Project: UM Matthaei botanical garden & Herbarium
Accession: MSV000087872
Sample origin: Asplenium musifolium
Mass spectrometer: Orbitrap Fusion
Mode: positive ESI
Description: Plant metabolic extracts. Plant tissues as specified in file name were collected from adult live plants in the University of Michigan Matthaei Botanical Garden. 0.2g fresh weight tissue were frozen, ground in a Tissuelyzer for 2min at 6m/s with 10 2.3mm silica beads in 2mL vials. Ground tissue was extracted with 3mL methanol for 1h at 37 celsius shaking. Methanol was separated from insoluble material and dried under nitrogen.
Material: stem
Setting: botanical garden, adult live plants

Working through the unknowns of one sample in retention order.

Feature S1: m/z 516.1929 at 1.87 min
50-100% | 174.0759 [C7H12NO4+]
20-50% | 146.0810 [C6H12NO3+]
5-20% | 128.0706 [C6H10NO2+]
0-5% | 74.0241	85.0289	103.0393
Result: Best ion formula, uncertain: C19H34NO15+. (p = 0.86)

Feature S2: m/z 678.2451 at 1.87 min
50-100% | 174.0761 [C7H12NO4+]
20-50% | 146.0811
5-20% | 85.0289 [C4H5O2+]	127.0387 [C6H7O3+]	128.0707	145.0496 [C6H9O4+]	163.0601 [C6H11O5+]	205.1053	268.1083	278.2181	313.7873	515.8665	657.5043
0-5% | 54.9955	72.9500	115.8862
Result: Best ion formula, uncertain: C25H44NO20+. (p = 0.79)

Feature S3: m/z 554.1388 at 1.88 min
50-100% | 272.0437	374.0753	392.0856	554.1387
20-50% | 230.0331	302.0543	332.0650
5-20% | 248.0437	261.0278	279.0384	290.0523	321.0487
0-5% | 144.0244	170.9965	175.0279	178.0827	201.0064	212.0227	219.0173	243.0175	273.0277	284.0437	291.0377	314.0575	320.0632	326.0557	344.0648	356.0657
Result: Losses from the precursor: C6H10O5 to 392.0856, C6H12O6 to 374.0753, C12H20O10 to 230.0331. Formula: undetermined. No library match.

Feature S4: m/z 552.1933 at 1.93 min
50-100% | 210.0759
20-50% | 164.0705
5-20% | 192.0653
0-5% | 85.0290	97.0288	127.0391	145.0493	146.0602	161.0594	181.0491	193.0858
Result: Candidate ion formulas, none certain: C22H34NO15+ 0.89. Under C22H34NO15+: main product ions: 210.0759 C10H12NO4+, 192.0653 C10H10NO3+, 164.0705 C9H10NO2+. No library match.

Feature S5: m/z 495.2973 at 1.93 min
50-100% | 495.2959 [C28H39N4O4+ precursor]
20-50% | 214.1913 [C11H24N3O+]	376.2226 [C20H30N3O4+]
5-20% | 84.0813 [C5H10N+]	98.0968 [C6H12N+]	100.0760 [C5H10NO+]	163.0385 [C9H7O3+]	169.1333 [C9H17N2O+]	200.1757 [C10H22N3O+]	333.2646 [C19H33N4O+]	362.2069 [C19H28N3O4+]	391.2324 [C20H31N4O4+]
0-5% | 112.1122 [C7H14N+]	120.0807 [C8H10N+]	129.1385 [C7H17N2+]	155.1173 [C8H15N2O+]	171.1488 [C9H19N2O+]	188.1062 [C12H14NO+]	217.1697 [C14H21N2+]	220.0968 [C12H14NO3+]	259.1800 [C16H23N2O+]	277.1550 [C15H21N2O3+]	291.1697 [C16H23N2O3+]	331.1659 [C18H23N2O4+]	333.1796 [C18H25N2O4+]	336.9351	452.2501	477.2841 [C28H37N4O3+]
Result: C28H39N4O4+; most likely C28H38N4O4 as [M+H]+. No structure assigned. (p = 0.83).
Possible structures for C28H38N4O4 [M+H]+ (probability): O=C1CC(c2ccccc2)NCCCNCCCCN(C(=O)C=Cc2ccc(O)c(O)c2)CCCN1 (in silico) (10%); none of these (90%)

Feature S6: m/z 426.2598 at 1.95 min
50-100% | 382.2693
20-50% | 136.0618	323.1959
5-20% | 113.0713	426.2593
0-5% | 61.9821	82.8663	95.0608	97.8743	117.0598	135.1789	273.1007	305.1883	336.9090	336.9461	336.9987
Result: Losses from the precursor: CO2 to 382.2693. Low-mass fragments fit 136.0618 C5H6N5+, 113.0713 C5H9N2O+. Possible markers: 136.0618 (protonated adenine). Candidate ion formulas, none certain: C21H36N3O6+ 0.17. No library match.

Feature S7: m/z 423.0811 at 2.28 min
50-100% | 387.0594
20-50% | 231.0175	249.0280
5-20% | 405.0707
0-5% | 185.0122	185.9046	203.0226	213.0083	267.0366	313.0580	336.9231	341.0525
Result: Losses from the precursor: 2 H2O to 387.0594. Candidate ion formulas, none certain: C13H19N4O10S+ 0.09. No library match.

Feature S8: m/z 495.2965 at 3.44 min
50-100% | 495.2965 [C28H39N4O4+ precursor]
20-50% | 214.1914 [C11H24N3O+]	376.2227 [C20H30N3O4+]
5-20% | 84.0812 [C5H10N+]	98.0968 [C6H12N+]	169.1335 [C9H17N2O+]	200.1754 [C10H22N3O+]	333.2652 [C19H33N4O+]	336.8701	362.2052	391.2334 [C20H31N4O4+]
0-5% | 65.0956	66.9555	69.9451	100.0761 [C5H10NO+]	137.8289	155.1185 [C8H15N2O+]	296.1270
Result: C28H39N4O4+; most likely C28H38N4O4 as [M+H]+. No structure assigned. (p = 0.82).
Possible structures for C28H38N4O4 [M+H]+ (probability): O=C1CC(c2ccccc2)NCCCNCCCCN(C(=O)C=Cc2ccc(O)c(O)c2)CCCN1 (in silico) (10%); none of these (90%)

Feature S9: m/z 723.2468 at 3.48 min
50-100% | 723.2451 [C32H44NaO17+ precursor]
5-20% | 131.0487 [C9H7O+]	245.1815	326.9384	334.1596	336.8456	381.1133 [C25H17O4+]	417.9101	535.2409 [C24H39O13+]	543.1829 [C26H32NaO11+]	545.1979 [C26H34NaO11+]
Result: Best ion formula, uncertain: C32H44NaO17+. (p = 0.80)

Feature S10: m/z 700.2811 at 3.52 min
50-100% | 137.0597 [C8H9O2+]	311.1272 [C19H19O4+]
20-50% | 175.0756 [C11H11O2+]	323.1271 [C20H19O4+]
5-20% | 75.9126	161.0592 [C10H9O2+]	167.8270	171.2101 [C12H27+]	187.0754 [C12H11O2+]	216.0363	246.8626	279.1018 [C18H15O3+]	291.1010 [C19H15O3+]	336.8294	336.8644	336.9191	341.1387 [C20H21O5+]	507.5424	577.1262	697.5111
0-5% | 51.8935
Result: [M+NH4]+ of C32H42O16; a weak lead is COc1cc(C2Oc3c(OC)cc(C=CCOC4OC(CO)C(O)C(O)C4O)cc3C2CO)ccc1OC1OC(CO)C(O)C(O)C1O or something close to it. Likely class: 2-arylbenzofuran flavonoids. (p = 0.53)

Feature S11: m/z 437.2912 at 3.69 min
50-100% | 437.2906 [C26H37N4O2+ precursor]
20-50% | 100.0759 [C5H10NO+]	171.1490 [C9H19N2O+]
5-20% | 259.1805 [C16H23N2O+]
0-5% | 56.9290	155.1178 [C8H15N2O+]	169.1336 [C9H17N2O+]	227.9859	233.1633	276.2077 [C16H26N3O+]	318.2188 [C18H28N3O2+]	336.7841	336.8188	366.7916
Result: Best ion formula, uncertain: C26H37N4O2+. (p = 0.79)

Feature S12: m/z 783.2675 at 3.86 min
50-100% | 783.2679 [C34H48NaO19+ precursor]
20-50% | 205.0471 [C9H10NaO4+]	621.2137 [C28H38NaO14+]
5-20% | 161.0596 [C10H9O2+]	215.0683 [C11H12NaO3+]	249.0724 [C11H14NaO5+]	381.1151 [C16H22NaO9+]	394.1233 [C17H23NaO9+•]	395.1300 [C17H24NaO9+]	605.2213
0-5% | 68.0219	123.1217	197.7737	312.8943	344.6522	411.1229 [C26H19O5+]	615.1286
Result: C34H48NaO19+; most likely C34H48O19 as [M+Na]+. No structure assigned. This scan alone may not settle the call. (p = 0.87).
Possible structures for C34H48O19 [M+Na]+ (probability): COc1cc(C(OC2OC(CO)C(O)C(O)C2O)C(CO)Oc2c(OC)cc(C=CCOC3OC(CO)C(O)C(O)C3O)cc2OC)cc(OC)c1O (10%); none of these (90%)

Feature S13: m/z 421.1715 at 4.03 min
50-100% | 244.0951	378.1527 [C17H22N4O6+•]	379.1605 [C17H23N4O6+]
20-50% | 243.0866	249.1117 [C14H17O4+]	421.1728 [C19H25N4O7+ precursor]
5-20% | 244.1189 [C11H18NO5+]	336.7606	336.7973	362.1360
0-5% | 72.0238	96.0876	248.9829	316.2713	336.8500	344.3232
Result: C19H25N4O7+; most likely C19H24N4O7 as [M+H]+. No structure assigned. (p = 0.90).
Possible structures for C19H24N4O7 [M+H]+ (probability): CC(=O)N1c2cc(C)c(C)cc2N(CC(O)C(O)C(O)CO)c2[nH]c(=O)[nH]c(=O)c21 (in silico) (20%); none of these (80%)

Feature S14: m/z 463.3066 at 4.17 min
50-100% | 463.3062 [C28H39N4O2+ precursor]
20-50% | 344.2329 [C20H30N3O2+]
5-20% | 84.0813 [C5H10N+]	98.0968 [C6H12N+]	100.0760 [C5H10NO+]	131.0493 [C9H7O+]	245.1641 [C15H21N2O+]	330.2175 [C19H28N3O2+]	359.2460 [C20H31N4O2+]
0-5% | 75.0995	112.1121 [C7H14N+]	120.0808 [C8H10N+]	129.1389 [C7H17N2+]	146.0956	187.1235	188.1073	196.1812 [C11H22N3+]	202.1221 [C13H16NO+]	217.1693 [C14H21N2+]	253.0831	259.1796 [C16H23N2O+]	271.1812 [C17H23N2O+]	272.2077	299.1743 [C18H23N2O2+]	301.1913 [C18H25N2O2+]	420.2649 [C26H34N3O2+]	445.2954	456.1473
Result: [M+H]+ of C28H38N4O2; a weak lead is O=C1CC(c2ccccc2)NCCCNCCCCN(C(=O)C=Cc2ccccc2)CCCN1 or something close to it. (p = 0.52).
Possible structures for C28H38N4O2 [M+H]+ (probability): O=C1CC(c2ccccc2)NCCCNCCCCN(C(=O)C=Cc2ccccc2)CCCN1 (35%); none of these (65%)

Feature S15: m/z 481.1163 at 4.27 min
50-100% | 330.1093 [C18H18O6+•]	383.1483 [C22H23O6+]
5-20% | 167.0702 [C9H11O3+]	229.0858 [C14H13O3+]	247.0958 [C14H15O4+]	263.1067 [C18H15O2+]	291.1015 [C19H15O3+]	315.0858 [C17H15O6+]	319.0963 [C20H15O4+]	323.1273 [C20H19O4+]	351.1224 [C21H19O5+]	368.1252 [C21H20O6+•]	481.1144 [C22H25O10S+ precursor]
0-5% | 107.0495	231.0801	259.0753	261.0891	276.0808	290.0937	308.1053	327.0543	336.0985	337.1062 [C20H17O5+]	343.1177 [C19H19O6+]	350.1158	352.1292	353.1025	401.1590 [C22H25O7+]
Result: The ion is C22H25O10S+. This scan alone may not settle the call. (p = 0.94)

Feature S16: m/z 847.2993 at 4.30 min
50-100% | 847.2987 [C36H51N2O21+ precursor]
20-50% | 205.0473	685.2458 [C30H41N2O16+]
5-20% | 127.1293	211.8428	343.8503	395.1315 [C14H23N2O11+]	458.1549 [C34H20NO+]
0-5% | 81.0086 [C3HN2O+]
Result: Best ion formula, uncertain: C36H51N2O21+. This ion alone may not settle the call. (p = 0.52)

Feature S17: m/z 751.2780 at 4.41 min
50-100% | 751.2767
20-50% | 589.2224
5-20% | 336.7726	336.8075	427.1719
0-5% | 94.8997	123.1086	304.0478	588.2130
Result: Best ion formula, uncertain: C34H48NaO17+. This scan alone may not settle the call.

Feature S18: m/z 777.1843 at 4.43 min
50-100% | 491.1363	777.1832 [C33H38NaO20+ precursor]
5-20% | 187.8664	329.0810 [C21H13O4+]	347.0931	429.1358 [C17H26NaO11+]	431.1176	467.9215	473.1277	563.6985	672.8774
0-5% | 64.8913	77.0464
Result: C33H38NaO20+; most likely C33H38O20 as [M+Na]+. No structure assigned. Likely class: Flavonoids. (p = 0.70)

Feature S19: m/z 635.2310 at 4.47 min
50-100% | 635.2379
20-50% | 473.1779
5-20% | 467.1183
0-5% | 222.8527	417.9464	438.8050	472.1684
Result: Losses from the precursor: C6H10O5 to 473.1779. Candidate ion formulas, none certain: C35H39O9S+ 0.39; C29H40NaO14+ 0.38. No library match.
